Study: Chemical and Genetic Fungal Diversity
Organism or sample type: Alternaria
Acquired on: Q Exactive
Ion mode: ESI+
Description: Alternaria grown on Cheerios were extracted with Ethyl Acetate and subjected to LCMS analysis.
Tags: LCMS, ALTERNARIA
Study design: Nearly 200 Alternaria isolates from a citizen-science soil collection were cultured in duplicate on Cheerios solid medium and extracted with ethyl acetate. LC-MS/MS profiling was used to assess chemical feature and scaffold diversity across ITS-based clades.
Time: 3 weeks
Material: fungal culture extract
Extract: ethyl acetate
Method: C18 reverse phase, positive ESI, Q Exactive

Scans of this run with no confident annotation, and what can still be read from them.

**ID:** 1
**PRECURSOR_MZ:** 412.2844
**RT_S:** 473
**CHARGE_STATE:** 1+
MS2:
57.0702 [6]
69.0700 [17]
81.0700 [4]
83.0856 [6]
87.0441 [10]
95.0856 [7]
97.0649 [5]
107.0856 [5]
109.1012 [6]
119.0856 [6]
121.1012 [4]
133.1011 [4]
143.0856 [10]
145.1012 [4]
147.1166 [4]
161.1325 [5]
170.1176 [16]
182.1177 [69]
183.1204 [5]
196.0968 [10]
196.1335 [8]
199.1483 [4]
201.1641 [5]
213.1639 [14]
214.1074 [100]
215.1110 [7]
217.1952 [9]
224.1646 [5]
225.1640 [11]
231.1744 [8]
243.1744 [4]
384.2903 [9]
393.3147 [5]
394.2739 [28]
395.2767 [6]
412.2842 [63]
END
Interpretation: Ion formula C26H38NO3+; adduct and structure open. Class: Prenol lipids.
Peak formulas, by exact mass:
- m/z 57.0702 C4H9+
- m/z 69.0700 C5H9+
- m/z 81.0700 C6H9+
- m/z 83.0856 C6H11+
- m/z 87.0441 C4H7O2+
- m/z 95.0856 C7H11+
- m/z 97.0649 C6H9O+
- m/z 107.0856 C8H11+
- m/z 109.1012 C8H13+
- m/z 119.0856 C9H11+
- m/z 143.0856 C11H11+
- m/z 145.1012 C11H13+
- m/z 147.1166 C11H15+
- m/z 161.1325 C12H17+
- m/z 170.1176 C9H16NO2+
- m/z 182.1177 C10H16NO2+
- m/z 196.0968 C10H14NO3+
- m/z 196.1335 C11H18NO2+
- m/z 199.1483 C15H19+
- m/z 201.1641 C15H21+
- m/z 213.1639 C16H21+
- m/z 217.1952 C16H25+
- m/z 224.1646 C13H22NO2+
- m/z 225.1640 C17H21+
- m/z 231.1744 C16H23O+
- m/z 243.1744 C17H23O+
- m/z 384.2903 C25H38NO2+ loss of CO
- m/z 394.2739 C26H36NO2+ loss of H2O
- m/z 412.2842 precursor

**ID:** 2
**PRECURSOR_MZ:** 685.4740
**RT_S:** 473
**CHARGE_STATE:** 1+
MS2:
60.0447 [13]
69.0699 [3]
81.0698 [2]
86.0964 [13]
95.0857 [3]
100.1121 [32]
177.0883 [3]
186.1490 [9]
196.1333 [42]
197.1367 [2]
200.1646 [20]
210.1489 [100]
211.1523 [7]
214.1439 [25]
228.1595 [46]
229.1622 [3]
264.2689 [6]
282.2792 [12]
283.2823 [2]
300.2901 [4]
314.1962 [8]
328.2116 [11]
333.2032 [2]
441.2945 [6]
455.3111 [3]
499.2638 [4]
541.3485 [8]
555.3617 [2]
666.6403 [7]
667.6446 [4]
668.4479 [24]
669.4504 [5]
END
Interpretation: Likely formula C35H61N3O9 ([M+NH4]+, ion C35H65N4O9+).
Candidates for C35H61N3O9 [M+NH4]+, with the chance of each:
- 10% Enniatin A1, CCC(C)C1C(=O)OC(C(C)C)C(=O)N(C)C(C(C)CC)C(=O)OC(C(C)C)C(=O)N(C)C(C(C)C)C(=O)OC(C(C)C)C(=O)N1C
- 3% CCC(C)C1C(=O)OC(C(C)C)C(=O)N(C)C(CC(C)C)C(=O)OC(C(C)C)C(=O)N(C)C(C(C)C)C(=O)OC(C(C)C)C(=O)N1C
- 87% something else
Peak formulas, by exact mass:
- m/z 60.0447 C2H6NO+
- m/z 86.0964 C5H12N+
- m/z 100.1121 C6H14N+
- m/z 186.1490 C10H20NO2+
- m/z 196.1333 C11H18NO2+
- m/z 200.1646 C11H22NO2+
- m/z 210.1489 C12H20NO2+
- m/z 214.1439 C11H20NO3+
- m/z 228.1595 C12H22NO3+
- m/z 264.2689 C18H34N+
- m/z 282.2792 C18H36NO+
- m/z 314.1962 C16H28NO5+
- m/z 328.2116 C17H30NO5+
- m/z 541.3485 C28H49N2O8+
- m/z 668.4479 C35H62N3O9+ loss of NH3

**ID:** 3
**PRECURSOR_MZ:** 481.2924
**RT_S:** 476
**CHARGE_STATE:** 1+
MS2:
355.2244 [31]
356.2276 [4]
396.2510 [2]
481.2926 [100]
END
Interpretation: Likely formula C28H42O5 ([M+Na]+, ion C28H42NaO5+). Class: Prenol lipids.
Candidates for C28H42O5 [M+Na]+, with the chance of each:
- 30% Chaxine B, CC(C)C(C)C=CC(C)C1CCC2C(=CC(=O)OC3(C)CCC(O)CC3=O)C(=O)CCC21C
- 5% CC(C)C(C)C=CC(C)C1CCC2C(=CC(=O)OC3CCC(C)(O)C(=O)C3)C(=O)CCC21C
- 65% something else
Peak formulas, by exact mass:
- m/z 355.2244 C21H32NaO3+
- m/z 481.2926 precursor

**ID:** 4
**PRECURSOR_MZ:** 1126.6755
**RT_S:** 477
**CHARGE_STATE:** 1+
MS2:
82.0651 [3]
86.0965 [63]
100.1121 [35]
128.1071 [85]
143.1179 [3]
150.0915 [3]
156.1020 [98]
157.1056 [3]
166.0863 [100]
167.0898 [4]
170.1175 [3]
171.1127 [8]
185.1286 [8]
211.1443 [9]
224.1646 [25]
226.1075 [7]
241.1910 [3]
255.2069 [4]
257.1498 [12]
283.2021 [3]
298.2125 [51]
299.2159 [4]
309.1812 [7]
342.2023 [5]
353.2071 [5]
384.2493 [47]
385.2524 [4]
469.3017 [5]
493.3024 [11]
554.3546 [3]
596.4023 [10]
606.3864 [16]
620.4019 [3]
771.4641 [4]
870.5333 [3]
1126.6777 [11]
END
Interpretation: Tentatively SDZ 90-215, CCC(C)C1C(=O)N(C)C(C(C)CC)C(=O)NCC(=O)N(C)C(C(C)C)C(=O)NC(Cc2ccc(OC)cc2)C(=O)OC(C)C(=O)N2CCCCC2C(=O)N(C)C(C(C)C)C(=O)NC(C(C)C)C(=O)N(C)C(CC(=O)O)C(=O)N1C or a related isomer (C57H91N9O14, [M+H]+). Class: Peptidomimetics.
Candidates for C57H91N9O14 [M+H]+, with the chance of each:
- 39% SDZ 90-215, CCC(C)C1C(=O)N(C)C(C(C)CC)C(=O)NCC(=O)N(C)C(C(C)C)C(=O)NC(Cc2ccc(OC)cc2)C(=O)OC(C)C(=O)N2CCCCC2C(=O)N(C)C(C(C)C)C(=O)NC(C(C)C)C(=O)N(C)C(CC(=O)O)C(=O)N1C
- 61% something else
Peak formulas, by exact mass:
- m/z 86.0965 C5H12N+
- m/z 100.1121 C6H14N+
- m/z 128.1071 C7H14NO+
- m/z 156.1020 C8H14NO2+
- m/z 166.0863 C9H12NO2+
- m/z 171.1127 C8H15N2O2+
- m/z 185.1286 C9H17N2O2+
- m/z 211.1443 C11H19N2O2+
- m/z 224.1646 C13H22NO2+
- m/z 226.1075 C11H16NO4+
- m/z 257.1498 C12H21N2O4+
- m/z 298.2125 C15H28N3O3+
- m/z 309.1812 C16H25N2O4+
- m/z 342.2023 C16H28N3O5+
- m/z 353.2071 C18H29N2O5+
- m/z 384.2493 C19H34N3O5+
- m/z 1126.6777 precursor

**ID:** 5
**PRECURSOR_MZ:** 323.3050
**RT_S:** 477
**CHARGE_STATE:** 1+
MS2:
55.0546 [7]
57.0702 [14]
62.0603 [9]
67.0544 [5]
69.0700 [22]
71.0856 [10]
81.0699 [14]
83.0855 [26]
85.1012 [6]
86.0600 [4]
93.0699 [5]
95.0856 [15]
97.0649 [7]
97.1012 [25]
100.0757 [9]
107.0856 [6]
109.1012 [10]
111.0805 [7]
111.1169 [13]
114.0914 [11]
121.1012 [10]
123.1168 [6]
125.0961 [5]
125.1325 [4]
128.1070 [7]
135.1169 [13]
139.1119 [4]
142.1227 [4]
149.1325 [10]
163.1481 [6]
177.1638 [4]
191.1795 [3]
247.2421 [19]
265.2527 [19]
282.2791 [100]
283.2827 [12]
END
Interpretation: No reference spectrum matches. Tentative formulas, best first: C20H39N2O+ (score 0.24, explains 96%). Fragments with one fitting formula: 163.1481 C12H19+, 149.1325 C11H17+, 135.1169 C10H15+, 128.1070 C7H14NO+, 125.0961 C8H13O+, 123.1168 C9H15+, 114.0914 C6H12NO+, 111.1169 C8H15+, 111.0805 C7H11O+, 109.1012 C8H13+, 107.0856 C8H11+, 100.0757 C5H10NO+, 97.1012 C7H13+, 97.0649 C6H9O+, 95.0856 C7H11+, 85.1012 C6H13+, 83.0855 C6H11+, 81.0699 C6H9+, 71.0856 C5H11+, 69.0700 C5H9+, 67.0544 C5H7+, 62.0603 C2H8NO+, 57.0702 C4H9+, 55.0546 C4H7+.

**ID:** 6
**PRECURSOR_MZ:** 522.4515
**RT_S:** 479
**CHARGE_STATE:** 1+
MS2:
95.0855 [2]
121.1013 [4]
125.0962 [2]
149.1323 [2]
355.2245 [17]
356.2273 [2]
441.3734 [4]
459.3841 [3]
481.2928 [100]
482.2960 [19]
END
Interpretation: Ion formula probably C32H60NO4+. A better scan would help confirm this. Much of the strong signal is not assigned to this ion.

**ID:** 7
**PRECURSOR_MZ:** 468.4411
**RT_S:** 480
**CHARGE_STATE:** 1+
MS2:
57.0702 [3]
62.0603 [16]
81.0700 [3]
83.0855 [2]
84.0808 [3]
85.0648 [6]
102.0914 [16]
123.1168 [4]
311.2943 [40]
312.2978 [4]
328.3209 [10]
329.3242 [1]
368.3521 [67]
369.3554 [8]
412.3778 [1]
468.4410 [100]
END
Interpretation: Likely CCCCCCCCCCCCCCCCCC(=O)OCCN1C(C)(C)CC(O)CC1(C)C or a close isomer (C29H57NO3, [M+H]+). Class: Fatty Acyls.
Candidates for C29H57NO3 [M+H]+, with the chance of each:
- 72% CCCCCCCCCCCCCCCCCC(=O)OCCN1C(C)(C)CC(O)CC1(C)C
- 28% something else
Peak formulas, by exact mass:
- m/z 57.0702 C4H9+
- m/z 62.0603 C2H8NO+
- m/z 84.0808 C5H10N+
- m/z 85.0648 C5H9O+
- m/z 102.0914 C5H12NO+
- m/z 123.1168 C9H15+
- m/z 311.2943 C20H39O2+
- m/z 328.3209 C20H42NO2+
- m/z 368.3521 C23H46NO2+
- m/z 468.4410 precursor

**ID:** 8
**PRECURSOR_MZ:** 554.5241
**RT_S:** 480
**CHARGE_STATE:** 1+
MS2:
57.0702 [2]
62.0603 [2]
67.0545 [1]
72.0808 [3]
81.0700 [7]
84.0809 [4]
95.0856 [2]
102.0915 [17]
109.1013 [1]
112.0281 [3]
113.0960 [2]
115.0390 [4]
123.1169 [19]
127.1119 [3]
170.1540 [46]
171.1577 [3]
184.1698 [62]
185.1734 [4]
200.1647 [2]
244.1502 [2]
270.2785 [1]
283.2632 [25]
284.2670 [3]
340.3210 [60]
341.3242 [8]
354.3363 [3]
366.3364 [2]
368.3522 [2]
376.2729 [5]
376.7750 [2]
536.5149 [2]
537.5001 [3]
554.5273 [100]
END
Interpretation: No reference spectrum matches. Tentative formulas, best first: C33H68N3O3+ (score 0.84, explains 81%). Top candidate: [M+H]+ of C33H67N3O3. Assuming C33H68N3O3+: peaks explained: 537.5001 C33H65N2O3+, 354.3363 C22H44NO2+, 340.3210 C21H42NO2+, 283.2632 C18H35O2+, 184.1698 C11H22NO+, 170.1540 C10H20NO+, 127.1119 C8H15O+, 123.1169 C9H15+, 115.0390 C5H7O3+, 102.0915 C5H12NO+, 84.0809 C5H10N+, 81.0700 C6H9+, 72.0808 C4H10N+.

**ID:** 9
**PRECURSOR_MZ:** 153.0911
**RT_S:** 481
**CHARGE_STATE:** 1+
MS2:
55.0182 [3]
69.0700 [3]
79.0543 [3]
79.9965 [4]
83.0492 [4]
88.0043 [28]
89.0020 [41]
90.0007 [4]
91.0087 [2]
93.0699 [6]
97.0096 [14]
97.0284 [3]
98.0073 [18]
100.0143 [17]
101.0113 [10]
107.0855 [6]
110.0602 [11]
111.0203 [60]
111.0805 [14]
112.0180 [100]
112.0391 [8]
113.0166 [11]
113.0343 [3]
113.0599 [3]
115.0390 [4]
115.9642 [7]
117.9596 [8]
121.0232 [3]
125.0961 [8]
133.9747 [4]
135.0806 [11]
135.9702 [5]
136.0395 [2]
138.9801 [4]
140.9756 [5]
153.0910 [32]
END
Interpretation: Ion formula C9H13O2+; adduct and structure open. A better scan would help confirm this. Much of the strong signal is not assigned to this ion.

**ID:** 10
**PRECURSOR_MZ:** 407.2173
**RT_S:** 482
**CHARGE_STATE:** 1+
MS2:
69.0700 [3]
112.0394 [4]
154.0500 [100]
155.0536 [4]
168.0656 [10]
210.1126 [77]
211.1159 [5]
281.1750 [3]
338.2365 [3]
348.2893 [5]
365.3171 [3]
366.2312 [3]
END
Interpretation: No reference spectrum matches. Tentative formulas, best first: C21H31N2O6+ (score 0.22, explains 76%). Fragments with one fitting formula: 168.0656 C8H10NO3+, 154.0500 C7H8NO3+.

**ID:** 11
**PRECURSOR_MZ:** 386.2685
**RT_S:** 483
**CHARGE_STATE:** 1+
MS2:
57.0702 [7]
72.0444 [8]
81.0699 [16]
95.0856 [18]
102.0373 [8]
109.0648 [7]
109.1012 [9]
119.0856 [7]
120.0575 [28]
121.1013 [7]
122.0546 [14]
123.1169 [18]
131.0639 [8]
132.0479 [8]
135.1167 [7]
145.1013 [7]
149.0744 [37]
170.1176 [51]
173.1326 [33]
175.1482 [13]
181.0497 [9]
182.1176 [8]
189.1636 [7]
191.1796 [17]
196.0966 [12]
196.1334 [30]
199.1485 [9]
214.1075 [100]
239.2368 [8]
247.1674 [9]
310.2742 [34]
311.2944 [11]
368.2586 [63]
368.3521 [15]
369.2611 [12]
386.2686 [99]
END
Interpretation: Likely formula C24H35NO3 ([M+H]+, ion C24H36NO3+).
Peak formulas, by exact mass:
- m/z 57.0702 C4H9+
- m/z 72.0444 C3H6NO+
- m/z 81.0699 C6H9+
- m/z 95.0856 C7H11+
- m/z 109.0648 C7H9O+
- m/z 109.1012 C8H13+
- m/z 119.0856 C9H11+
- m/z 120.0575 C8H8O+•
- m/z 123.1169 C9H15+
- m/z 135.1167 C10H15+
- m/z 145.1013 C11H13+
- m/z 170.1176 C9H16NO2+
- m/z 173.1326 C13H17+
- m/z 175.1482 C13H19+
- m/z 182.1176 C10H16NO2+
- m/z 189.1636 C14H21+
- m/z 191.1796 C14H23+
- m/z 196.0966 C10H14NO3+
- m/z 196.1334 C11H18NO2+
- m/z 199.1485 C15H19+
- m/z 239.2368 C16H31O+
- m/z 368.2586 C24H34NO2+ loss of H2O
- m/z 386.2686 precursor

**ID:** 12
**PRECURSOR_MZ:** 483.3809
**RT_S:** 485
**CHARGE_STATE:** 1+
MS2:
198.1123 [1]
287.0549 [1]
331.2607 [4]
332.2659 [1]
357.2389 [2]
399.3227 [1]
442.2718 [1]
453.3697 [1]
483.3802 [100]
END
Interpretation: Ion formula probably C30H52NaO3+. Class: Prenol lipids.
Peak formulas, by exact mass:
- m/z 331.2607 C20H36NaO2+
- m/z 399.3227 C25H44NaO2+ loss of C5H8O
- m/z 453.3697 C29H50NaO2+ loss of CH2O
- m/z 483.3802 precursor

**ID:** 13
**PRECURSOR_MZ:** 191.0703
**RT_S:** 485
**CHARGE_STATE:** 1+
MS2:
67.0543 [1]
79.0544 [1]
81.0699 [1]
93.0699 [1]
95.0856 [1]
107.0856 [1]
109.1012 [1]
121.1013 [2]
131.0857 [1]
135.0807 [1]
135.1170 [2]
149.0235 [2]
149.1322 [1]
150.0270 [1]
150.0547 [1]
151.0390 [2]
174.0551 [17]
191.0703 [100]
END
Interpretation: Reads as calcium adduct ion (CaC5H15N2O3+).

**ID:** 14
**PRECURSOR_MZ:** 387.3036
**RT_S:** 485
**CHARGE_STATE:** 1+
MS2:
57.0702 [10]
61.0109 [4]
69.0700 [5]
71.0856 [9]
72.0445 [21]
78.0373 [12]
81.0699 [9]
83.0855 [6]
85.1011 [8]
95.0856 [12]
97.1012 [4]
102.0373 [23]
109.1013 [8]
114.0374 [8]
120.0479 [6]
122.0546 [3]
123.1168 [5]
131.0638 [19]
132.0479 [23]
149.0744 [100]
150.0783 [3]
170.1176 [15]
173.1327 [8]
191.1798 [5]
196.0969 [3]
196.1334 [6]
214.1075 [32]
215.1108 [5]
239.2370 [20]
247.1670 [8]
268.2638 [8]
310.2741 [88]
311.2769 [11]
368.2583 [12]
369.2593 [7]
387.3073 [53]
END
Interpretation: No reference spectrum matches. No confident formula. Fragments with one fitting formula: 173.1327 C13H17+, 170.1176 C9H16NO2+, 123.1168 C9H15+, 109.1013 C8H13+, 95.0856 C7H11+, 85.1011 C6H13+, 83.0855 C6H11+, 81.0699 C6H9+, 72.0445 C3H6NO+, 71.0856 C5H11+, 69.0700 C5H9+, 57.0702 C4H9+.

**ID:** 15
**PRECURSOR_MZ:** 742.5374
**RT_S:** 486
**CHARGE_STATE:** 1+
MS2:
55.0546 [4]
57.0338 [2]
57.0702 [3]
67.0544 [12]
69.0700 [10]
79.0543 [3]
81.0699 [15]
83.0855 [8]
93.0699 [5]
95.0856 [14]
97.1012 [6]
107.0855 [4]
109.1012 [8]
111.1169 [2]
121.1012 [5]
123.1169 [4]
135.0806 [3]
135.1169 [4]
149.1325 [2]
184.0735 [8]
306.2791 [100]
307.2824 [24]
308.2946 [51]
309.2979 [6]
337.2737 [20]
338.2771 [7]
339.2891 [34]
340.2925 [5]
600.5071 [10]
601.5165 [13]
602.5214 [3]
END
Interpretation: Ion formula probably C41H77NO8P+.
Peak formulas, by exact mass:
- m/z 55.0546 C4H7+
- m/z 67.0544 C5H7+
- m/z 69.0700 C5H9+
- m/z 81.0699 C6H9+
- m/z 83.0855 C6H11+
- m/z 93.0699 C7H9+
- m/z 95.0856 C7H11+
- m/z 97.1012 C7H13+
- m/z 109.1012 C8H13+
- m/z 184.0735 C5H15NO4P+
- m/z 306.2791 C20H36NO+
- m/z 308.2946 C20H38NO+
- m/z 337.2737 C21H37O3+
- m/z 339.2891 C21H39O3+

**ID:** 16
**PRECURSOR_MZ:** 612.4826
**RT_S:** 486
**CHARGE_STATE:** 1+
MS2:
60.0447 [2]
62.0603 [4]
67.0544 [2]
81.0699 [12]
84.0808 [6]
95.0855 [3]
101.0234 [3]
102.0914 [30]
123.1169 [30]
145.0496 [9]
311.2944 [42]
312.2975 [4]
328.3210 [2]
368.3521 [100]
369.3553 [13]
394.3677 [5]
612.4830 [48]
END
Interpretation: Ion formula probably C35H66NO7+.
Candidates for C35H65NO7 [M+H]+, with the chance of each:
- 20% CCCCCCCCCCCCCCCCCC(=O)OCCN1C(C)(C)CC(OC(=O)CCC(=O)OCCO)CC1(C)C (in silico)
- 80% something else
Peak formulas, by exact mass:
- m/z 81.0699 C6H9+
- m/z 84.0808 C5H10N+
- m/z 102.0914 C5H12NO+
- m/z 123.1169 C9H15+
- m/z 145.0496 C6H9O4+
- m/z 311.2944 C20H39O2+
- m/z 368.3521 C23H46NO2+
- m/z 394.3677 C25H48NO2+
- m/z 612.4830 precursor
